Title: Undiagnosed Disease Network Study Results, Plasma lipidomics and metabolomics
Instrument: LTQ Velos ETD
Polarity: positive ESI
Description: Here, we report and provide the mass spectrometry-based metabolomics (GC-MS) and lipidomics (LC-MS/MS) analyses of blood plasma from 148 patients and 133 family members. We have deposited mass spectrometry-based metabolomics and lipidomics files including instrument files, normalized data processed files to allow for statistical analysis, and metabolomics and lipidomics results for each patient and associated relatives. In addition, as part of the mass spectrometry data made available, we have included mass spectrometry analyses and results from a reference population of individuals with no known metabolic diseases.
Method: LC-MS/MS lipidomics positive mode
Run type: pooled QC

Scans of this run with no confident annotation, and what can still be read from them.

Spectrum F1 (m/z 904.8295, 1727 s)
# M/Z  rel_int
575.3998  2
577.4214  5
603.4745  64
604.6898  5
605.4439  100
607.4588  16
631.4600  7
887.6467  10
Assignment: Tentative composition C57H110NO6+. Much of the strong signal is not assigned to this ion.

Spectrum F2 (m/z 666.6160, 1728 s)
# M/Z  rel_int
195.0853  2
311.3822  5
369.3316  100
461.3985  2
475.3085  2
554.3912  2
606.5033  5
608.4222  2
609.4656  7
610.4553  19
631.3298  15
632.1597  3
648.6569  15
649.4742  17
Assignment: Tentative composition C45H80NO2+. A better scan would help confirm this. Much of the strong signal is not assigned to this ion.

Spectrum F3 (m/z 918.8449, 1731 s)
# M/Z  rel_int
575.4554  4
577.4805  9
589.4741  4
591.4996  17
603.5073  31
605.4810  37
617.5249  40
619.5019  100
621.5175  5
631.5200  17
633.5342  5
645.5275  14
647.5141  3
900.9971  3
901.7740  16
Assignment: Composition C58H112NO6+; not identified further. A better scan would help confirm this. Much of the strong signal is not assigned to this ion.

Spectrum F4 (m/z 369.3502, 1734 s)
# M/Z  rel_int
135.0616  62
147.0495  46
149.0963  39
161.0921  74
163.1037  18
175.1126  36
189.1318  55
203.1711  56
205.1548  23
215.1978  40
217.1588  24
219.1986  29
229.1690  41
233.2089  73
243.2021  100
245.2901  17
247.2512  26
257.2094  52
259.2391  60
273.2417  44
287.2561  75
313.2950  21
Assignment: Composition C27H45+; not identified further. A better scan would help confirm this. Much of the strong signal is not assigned to this ion.

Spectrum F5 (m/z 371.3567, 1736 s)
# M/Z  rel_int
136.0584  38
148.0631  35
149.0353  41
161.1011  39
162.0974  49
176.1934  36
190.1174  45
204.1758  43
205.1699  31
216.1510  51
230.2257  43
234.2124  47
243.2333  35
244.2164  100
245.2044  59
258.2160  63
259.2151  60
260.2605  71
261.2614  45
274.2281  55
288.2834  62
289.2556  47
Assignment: Formula: undetermined. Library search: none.

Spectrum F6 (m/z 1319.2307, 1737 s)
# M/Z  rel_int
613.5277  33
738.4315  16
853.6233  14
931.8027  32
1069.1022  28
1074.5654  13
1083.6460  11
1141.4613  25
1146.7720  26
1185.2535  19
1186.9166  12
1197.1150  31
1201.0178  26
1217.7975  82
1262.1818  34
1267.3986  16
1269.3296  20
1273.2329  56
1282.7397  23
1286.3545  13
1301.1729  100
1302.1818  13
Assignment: Tentative composition C90H160NO4+. Another ion of the same compound would help confirm this. Much of the strong signal is not assigned to this ion.

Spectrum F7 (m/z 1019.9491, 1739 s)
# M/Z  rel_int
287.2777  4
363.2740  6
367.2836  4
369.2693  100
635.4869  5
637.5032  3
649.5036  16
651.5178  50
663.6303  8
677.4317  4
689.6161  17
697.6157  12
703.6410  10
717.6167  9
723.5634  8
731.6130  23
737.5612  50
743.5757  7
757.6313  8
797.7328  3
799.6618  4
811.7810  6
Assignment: Tentative composition C72H123O2+. A better scan would help confirm this. Much of the strong signal is not assigned to this ion.

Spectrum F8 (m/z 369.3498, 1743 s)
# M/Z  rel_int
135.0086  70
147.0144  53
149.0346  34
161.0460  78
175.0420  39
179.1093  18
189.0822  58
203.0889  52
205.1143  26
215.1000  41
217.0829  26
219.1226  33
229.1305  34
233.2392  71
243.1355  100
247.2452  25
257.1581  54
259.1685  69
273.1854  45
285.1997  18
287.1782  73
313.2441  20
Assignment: Composition C27H45+; not identified further. A better scan would help confirm this. Much of the strong signal is not assigned to this ion.
